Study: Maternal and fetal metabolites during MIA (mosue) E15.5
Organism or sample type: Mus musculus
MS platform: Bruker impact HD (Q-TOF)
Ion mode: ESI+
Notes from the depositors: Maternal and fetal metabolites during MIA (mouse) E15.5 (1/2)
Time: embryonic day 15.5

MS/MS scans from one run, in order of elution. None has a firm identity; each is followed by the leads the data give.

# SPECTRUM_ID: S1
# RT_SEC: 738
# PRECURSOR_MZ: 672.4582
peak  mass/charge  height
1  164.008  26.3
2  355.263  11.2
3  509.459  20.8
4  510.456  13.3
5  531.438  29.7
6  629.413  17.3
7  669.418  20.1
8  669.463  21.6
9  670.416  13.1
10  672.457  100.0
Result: The ion is C34H68NNaO8P+. This scan alone may not settle the call.

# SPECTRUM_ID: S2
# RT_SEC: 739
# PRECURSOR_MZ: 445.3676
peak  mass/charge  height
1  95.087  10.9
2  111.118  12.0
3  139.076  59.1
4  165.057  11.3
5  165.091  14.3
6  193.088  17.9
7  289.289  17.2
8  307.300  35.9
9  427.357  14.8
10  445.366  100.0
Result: The ion is C29H49O3+. This scan alone may not settle the call. (p = 0.93).
Peaks: m/z 139.076 C8H11O2+; m/z 165.091 C10H13O2+; m/z 289.289 C21H37+ (C8H12O3 lost); m/z 307.300 C21H39O+ (C8H10O2 lost); m/z 427.357 C29H47O2+ (H2O lost); m/z 445.366 precursor

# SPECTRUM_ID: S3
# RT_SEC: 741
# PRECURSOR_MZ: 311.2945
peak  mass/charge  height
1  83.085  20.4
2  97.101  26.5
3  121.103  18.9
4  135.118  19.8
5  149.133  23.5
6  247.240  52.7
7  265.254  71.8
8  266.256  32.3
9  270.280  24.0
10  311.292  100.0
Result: The ion is C20H39O2+.

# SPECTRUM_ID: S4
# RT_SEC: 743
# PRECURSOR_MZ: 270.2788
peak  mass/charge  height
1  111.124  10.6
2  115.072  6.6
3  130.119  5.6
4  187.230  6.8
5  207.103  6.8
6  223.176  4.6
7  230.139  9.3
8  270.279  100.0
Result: The ion is C17H36NO+. This scan alone may not settle the call.

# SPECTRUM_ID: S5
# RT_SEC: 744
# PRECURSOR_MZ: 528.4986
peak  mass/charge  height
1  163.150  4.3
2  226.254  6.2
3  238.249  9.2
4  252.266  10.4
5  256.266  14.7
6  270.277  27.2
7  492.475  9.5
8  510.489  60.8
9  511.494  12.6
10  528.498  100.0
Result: Tentative composition C32H66NO4+. This scan alone may not settle the call.

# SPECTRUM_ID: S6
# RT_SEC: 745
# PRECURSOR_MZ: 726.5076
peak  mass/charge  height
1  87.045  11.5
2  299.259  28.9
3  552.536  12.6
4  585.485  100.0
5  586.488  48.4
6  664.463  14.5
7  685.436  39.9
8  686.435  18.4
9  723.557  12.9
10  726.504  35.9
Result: Tentative composition C40H73NO8P+. Likely class: Glycerophospholipids. (p = 0.82).
Peaks: m/z 87.045 C4H7O2+; m/z 552.536 C35H70NO3+ (C5H3O5P lost); m/z 585.485 C38H65O4+ (C2H8NO4P lost); m/z 726.504 precursor

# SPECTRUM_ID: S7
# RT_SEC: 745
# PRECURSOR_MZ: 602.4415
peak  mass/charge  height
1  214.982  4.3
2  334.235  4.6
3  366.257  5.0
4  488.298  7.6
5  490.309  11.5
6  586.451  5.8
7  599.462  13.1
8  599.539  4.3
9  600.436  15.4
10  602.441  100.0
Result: Tentative composition C36H60NO6+. This scan alone may not settle the call.

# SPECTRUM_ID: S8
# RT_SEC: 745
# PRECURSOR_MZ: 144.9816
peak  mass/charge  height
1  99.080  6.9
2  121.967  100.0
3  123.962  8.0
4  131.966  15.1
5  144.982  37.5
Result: Likely inorganic or metal-containing ion. (p = 0.80)

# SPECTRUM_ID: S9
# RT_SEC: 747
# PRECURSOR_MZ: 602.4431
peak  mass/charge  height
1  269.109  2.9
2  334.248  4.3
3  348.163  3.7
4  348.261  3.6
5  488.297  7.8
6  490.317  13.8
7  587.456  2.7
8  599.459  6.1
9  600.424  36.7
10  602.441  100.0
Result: Tentative composition C36H60NO6+. This scan alone may not settle the call.

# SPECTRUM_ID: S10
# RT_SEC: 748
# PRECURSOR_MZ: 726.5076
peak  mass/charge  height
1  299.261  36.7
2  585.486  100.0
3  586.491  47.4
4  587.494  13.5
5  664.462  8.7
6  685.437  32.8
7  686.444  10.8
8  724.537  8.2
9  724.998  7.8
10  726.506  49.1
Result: Tentative composition C40H73NO8P+.

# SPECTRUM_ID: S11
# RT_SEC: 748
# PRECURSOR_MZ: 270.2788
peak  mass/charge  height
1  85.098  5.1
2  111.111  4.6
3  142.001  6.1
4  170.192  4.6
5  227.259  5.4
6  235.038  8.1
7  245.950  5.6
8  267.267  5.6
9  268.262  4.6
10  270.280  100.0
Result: Tentative composition C17H36NO+. May be an in-source fragment.

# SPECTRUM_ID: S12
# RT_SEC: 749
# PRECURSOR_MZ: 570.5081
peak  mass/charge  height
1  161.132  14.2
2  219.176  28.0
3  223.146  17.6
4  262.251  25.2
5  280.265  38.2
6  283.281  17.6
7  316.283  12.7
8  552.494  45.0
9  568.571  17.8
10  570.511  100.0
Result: Tentative composition C34H68NO5+.

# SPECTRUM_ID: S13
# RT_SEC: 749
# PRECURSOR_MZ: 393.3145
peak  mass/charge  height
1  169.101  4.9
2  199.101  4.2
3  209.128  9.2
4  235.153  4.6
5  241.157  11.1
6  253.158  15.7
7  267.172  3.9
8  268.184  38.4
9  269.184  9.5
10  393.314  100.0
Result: By mass alone: 169.101 C13H13+.

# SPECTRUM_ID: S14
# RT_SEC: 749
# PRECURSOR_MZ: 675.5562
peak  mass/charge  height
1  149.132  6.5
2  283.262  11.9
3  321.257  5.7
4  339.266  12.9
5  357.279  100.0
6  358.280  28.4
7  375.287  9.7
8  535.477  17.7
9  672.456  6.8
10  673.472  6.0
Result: Likely formula C42H74O6 ([M+H]+, ion C42H75O6+). Likely class: Steroids and steroid derivatives. (p = 0.86).
Peaks: m/z 149.132 C11H17+; m/z 283.262 C18H35O2+; m/z 321.257 C24H33+; m/z 357.279 C24H37O2+
Possible structures for C42H74O6 [M+H]+ (probability): 0.08 CCCCCCC(O)CCCCCCCCCCC(=O)OC1CCC2(C)C(CCC3C2CC(O)C2(C)C(C(C)CCC(=O)O)CCC32)C1 (in silico); 0.06 CCCCCCC(O)CCCCCCCCCCC(=O)OC1CCC2(C)C(C1)CC(O)C1C2CCC2(C)C(C(C)CCC(=O)O)CCC12 (in silico); 0.86 something else

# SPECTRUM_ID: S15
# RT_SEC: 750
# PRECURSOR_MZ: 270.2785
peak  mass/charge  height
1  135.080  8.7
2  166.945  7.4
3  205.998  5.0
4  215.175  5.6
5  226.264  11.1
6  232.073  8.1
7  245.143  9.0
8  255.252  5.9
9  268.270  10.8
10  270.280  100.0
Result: The ion is C17H36NO+. This scan alone may not settle the call.

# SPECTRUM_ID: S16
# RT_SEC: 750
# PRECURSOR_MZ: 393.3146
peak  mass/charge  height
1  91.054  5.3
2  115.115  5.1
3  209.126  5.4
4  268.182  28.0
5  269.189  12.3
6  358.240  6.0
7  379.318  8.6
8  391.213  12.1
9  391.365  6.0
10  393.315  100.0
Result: Tentative composition C28H41O+.

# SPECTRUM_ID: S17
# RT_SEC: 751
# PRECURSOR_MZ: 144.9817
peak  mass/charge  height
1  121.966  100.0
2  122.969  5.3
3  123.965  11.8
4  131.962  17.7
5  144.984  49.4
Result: Likely inorganic or metal-containing ion. (p = 0.80)

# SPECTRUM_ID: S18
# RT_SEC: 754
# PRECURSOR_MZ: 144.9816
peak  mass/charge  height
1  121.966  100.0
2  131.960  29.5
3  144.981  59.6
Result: Likely inorganic or metal-containing ion. (p = 0.80)

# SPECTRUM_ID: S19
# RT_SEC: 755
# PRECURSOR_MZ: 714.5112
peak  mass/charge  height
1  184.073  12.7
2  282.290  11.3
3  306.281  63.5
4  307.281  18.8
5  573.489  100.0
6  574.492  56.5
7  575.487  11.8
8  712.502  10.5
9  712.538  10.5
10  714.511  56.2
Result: Unassigned.

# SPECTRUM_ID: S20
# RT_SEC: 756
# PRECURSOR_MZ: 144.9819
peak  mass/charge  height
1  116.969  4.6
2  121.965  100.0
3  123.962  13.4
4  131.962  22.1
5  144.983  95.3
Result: Likely inorganic or metal-containing ion. (p = 0.80)

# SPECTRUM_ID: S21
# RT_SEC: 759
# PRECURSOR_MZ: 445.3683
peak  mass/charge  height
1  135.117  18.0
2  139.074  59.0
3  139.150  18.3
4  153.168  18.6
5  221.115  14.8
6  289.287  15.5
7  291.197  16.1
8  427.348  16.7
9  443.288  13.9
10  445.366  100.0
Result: Tentative composition C29H49O3+. This scan alone may not settle the call.

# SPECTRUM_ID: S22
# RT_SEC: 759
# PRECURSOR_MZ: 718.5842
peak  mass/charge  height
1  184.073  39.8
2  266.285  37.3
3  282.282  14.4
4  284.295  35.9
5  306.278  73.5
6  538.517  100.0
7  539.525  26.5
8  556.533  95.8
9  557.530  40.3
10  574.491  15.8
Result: Candidate ion formulas, none certain: C39H81N3O6P+ (score 0.24, explains 64%). Precursor loses C6H10O5 to 556.533.

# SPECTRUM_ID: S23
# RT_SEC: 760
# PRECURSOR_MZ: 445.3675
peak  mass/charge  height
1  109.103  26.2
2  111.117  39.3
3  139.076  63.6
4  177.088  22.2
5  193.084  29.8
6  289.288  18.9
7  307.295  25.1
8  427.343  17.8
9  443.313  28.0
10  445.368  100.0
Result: Tentative composition C29H49O3+.

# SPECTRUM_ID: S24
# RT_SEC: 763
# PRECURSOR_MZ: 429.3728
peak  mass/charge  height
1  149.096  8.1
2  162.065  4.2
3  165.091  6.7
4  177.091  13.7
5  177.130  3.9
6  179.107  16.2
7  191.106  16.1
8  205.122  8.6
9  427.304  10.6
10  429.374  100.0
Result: The ion is C29H49O2+. This scan alone may not settle the call.

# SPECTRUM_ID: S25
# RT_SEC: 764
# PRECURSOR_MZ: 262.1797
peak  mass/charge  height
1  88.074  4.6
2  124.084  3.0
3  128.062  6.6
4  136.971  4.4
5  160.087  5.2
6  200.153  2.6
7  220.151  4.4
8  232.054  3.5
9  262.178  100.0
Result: Tentative composition C16H24NO2+.

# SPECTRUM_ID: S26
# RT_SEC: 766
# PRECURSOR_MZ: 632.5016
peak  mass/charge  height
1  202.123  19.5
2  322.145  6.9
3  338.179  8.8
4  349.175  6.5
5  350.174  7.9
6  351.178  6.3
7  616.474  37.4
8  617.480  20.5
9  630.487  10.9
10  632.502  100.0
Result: No annotation.

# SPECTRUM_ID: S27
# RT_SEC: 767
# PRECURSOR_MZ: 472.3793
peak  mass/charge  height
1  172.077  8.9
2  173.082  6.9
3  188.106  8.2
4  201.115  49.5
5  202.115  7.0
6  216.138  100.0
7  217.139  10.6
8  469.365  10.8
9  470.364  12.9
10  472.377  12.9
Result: Tentative composition C30H50NO3+. This scan alone may not settle the call. (p = 0.88).
Peaks: m/z 201.115 C13H15NO+•; m/z 216.138 C14H18NO+; m/z 472.377 precursor

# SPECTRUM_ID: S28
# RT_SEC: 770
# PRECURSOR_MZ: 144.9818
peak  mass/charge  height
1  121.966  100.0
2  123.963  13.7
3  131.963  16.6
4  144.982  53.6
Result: Likely inorganic or metal-containing ion. (p = 0.80)

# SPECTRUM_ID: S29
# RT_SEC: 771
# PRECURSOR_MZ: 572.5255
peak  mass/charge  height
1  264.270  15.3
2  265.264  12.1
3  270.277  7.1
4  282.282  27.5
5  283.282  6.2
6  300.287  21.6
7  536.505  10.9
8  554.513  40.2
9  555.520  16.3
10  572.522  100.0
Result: The ion is C34H70NO5+. This scan alone may not settle the call.

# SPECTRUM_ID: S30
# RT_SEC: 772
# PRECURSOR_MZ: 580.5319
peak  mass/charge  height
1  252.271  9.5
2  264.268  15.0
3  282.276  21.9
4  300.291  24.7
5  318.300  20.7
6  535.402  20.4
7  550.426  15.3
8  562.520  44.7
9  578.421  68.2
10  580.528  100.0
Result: Precursor loses H2O to 562.520.

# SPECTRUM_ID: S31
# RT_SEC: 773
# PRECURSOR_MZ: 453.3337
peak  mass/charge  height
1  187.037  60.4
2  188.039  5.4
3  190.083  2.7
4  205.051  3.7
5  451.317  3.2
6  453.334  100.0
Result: Candidate ion formulas, none certain: C23H50O6P+ (score 0.45, explains 42%).

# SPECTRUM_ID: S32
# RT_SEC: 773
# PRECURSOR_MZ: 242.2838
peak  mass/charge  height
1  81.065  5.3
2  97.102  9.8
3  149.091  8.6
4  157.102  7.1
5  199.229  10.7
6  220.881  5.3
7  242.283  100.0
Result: The ion is C16H36N+.

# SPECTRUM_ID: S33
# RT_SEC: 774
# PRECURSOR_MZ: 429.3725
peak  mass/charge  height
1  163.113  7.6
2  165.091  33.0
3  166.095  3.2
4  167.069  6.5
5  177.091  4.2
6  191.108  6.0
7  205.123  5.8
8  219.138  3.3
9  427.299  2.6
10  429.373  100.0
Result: The ion is C29H49O2+. This scan alone may not settle the call. (p = 0.95).
Peaks: m/z 165.091 C10H13O2+; m/z 177.091 C11H13O2+; m/z 205.123 C13H17O2+; m/z 219.138 C14H19O2+; m/z 429.373 precursor

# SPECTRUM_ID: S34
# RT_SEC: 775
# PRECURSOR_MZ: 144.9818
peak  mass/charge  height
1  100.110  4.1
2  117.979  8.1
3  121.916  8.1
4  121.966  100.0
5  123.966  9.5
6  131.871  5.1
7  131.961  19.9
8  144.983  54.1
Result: Likely inorganic or metal-containing ion. (p = 0.80)
